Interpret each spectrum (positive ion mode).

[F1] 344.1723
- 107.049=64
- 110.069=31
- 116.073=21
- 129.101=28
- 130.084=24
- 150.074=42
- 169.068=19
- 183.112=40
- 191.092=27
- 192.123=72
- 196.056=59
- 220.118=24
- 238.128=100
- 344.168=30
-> No annotation. Eluted at 0.8 min.

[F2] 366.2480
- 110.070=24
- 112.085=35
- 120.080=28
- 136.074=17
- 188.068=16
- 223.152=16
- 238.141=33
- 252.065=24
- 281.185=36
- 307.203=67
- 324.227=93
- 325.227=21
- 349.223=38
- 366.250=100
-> Mass differences fit NH3 to 349.223. Eluted at 0.9 min.

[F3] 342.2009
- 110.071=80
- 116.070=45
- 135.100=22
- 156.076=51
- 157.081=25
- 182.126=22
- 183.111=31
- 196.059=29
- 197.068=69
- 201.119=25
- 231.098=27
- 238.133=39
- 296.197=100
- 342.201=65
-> By mass alone: 135.100 C6H15O3+, 116.070 C5H10NO2+. Eluted at 0.9 min.

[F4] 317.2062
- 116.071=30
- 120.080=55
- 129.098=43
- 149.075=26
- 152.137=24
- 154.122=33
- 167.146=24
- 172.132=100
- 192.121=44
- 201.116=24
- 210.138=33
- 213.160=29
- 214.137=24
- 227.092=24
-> Ion formula probably C15H29N2O5+. A better scan would help confirm this. Eluted at 1.5 min.

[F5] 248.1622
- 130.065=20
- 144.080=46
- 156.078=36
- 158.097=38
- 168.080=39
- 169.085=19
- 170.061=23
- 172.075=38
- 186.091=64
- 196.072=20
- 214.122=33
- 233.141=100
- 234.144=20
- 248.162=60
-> Unassigned. Eluted at 1.6 min.

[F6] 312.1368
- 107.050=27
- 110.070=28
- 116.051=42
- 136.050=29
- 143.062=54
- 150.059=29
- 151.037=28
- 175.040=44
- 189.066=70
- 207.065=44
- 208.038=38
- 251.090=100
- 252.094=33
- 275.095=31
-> By mass alone: 107.050 C7H7O+. Eluted at 1.6 min.

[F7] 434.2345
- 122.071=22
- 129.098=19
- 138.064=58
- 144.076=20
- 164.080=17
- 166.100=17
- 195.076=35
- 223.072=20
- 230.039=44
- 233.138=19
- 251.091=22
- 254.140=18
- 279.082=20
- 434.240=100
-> By mass alone: 144.076 C5H10N3O2+. Eluted at 2.0 min.

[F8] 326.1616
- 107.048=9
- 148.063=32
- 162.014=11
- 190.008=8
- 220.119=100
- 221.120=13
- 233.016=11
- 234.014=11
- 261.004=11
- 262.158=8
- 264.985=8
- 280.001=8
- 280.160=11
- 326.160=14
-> Ion formula probably C17H20N5O2+. Eluted at 2.1 min.
Fragment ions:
  107.048: C7H7O+
  148.063: C6H6N5+
  220.119: C10H14N5O+
  326.160: C17H20N5O2+ (precursor)
Structure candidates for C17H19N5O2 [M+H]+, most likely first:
  0.06 Oc1ccccc1CN1CCC(n2nnc3cccnc32)C(O)C1 (in silico)
  0.04 8-benzo[1,3]dioxol-,5-ylmethyl-9-butyl-9h-, CCCCn1c(Cc2ccc3c(c2)OCO3)nc2c(N)ncnc21
  0.03 4-[[[9-(oxan-2-yl)purin-6-yl]amino]methyl]phenol, Oc1ccc(CNc2ncnc3c2ncn3C2CCCCO2)cc1
  0.87 something else

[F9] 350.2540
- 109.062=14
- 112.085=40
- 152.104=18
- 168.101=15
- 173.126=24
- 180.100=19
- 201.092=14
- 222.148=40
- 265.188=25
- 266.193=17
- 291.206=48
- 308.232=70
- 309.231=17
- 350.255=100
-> Unassigned. Eluted at 2.3 min.

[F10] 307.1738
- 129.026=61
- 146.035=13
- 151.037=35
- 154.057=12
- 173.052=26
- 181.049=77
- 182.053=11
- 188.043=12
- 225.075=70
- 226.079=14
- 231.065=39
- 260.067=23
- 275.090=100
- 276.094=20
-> Not annotated. Eluted at 2.5 min.

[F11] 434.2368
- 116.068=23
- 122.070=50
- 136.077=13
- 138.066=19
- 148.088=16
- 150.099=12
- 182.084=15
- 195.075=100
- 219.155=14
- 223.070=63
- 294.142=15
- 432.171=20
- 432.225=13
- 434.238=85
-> By mass alone: 136.077 C8H10NO+. Eluted at 2.7 min.

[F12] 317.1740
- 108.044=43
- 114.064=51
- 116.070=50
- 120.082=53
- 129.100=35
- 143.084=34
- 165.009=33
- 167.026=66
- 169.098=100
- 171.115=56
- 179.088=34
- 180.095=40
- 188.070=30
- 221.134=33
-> Mass differences fit C6H10O4 to 171.115. By mass alone: 120.082 C8H10N+, 116.070 C5H10NO2+. Possible markers: 120.082 (phenylalanine immonium). Eluted at 2.7 min.

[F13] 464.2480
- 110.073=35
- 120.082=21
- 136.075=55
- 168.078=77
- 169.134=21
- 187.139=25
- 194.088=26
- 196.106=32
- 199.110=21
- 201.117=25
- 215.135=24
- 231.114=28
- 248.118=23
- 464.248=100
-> By mass alone: 120.082 C8H10N+. Possible markers: 120.082 (phenylalanine immonium). Eluted at 2.9 min.

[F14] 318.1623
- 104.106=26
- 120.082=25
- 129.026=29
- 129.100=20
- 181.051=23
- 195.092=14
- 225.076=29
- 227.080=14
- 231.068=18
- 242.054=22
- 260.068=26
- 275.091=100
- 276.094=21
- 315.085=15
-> By mass alone: 104.106 C5H14NO+. Possible markers: 104.106 (choline). Eluted at 2.9 min.

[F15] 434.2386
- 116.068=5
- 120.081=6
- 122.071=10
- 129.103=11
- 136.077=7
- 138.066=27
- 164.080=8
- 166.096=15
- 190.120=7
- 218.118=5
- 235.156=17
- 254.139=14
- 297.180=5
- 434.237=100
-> Ion formula probably C21H32N5O5+. Eluted at 3.0 min.
Fragment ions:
  120.081: C8H10N+
  122.071: C6H8N3+
  129.103: C6H13N2O+
  136.077: C8H10NO+
  138.066: C6H8N3O+
  164.080: C8H10N3O+
  218.118: C13H16NO2+
  235.156: C12H19N4O+
  297.180: C15H25N2O4+
  434.237: C21H32N5O5+ (precursor)
Structure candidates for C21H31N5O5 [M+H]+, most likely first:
  0.12 O=C1CC2(CCC(O)C2)C(O)C(=O)N1CCCCN1CCN(c2ncc(O)cn2)CC1 (in silico)
  0.88 something else

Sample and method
The study covers: Homo sapiens, Rattus norvegicus
MS platform: maXis
Preparation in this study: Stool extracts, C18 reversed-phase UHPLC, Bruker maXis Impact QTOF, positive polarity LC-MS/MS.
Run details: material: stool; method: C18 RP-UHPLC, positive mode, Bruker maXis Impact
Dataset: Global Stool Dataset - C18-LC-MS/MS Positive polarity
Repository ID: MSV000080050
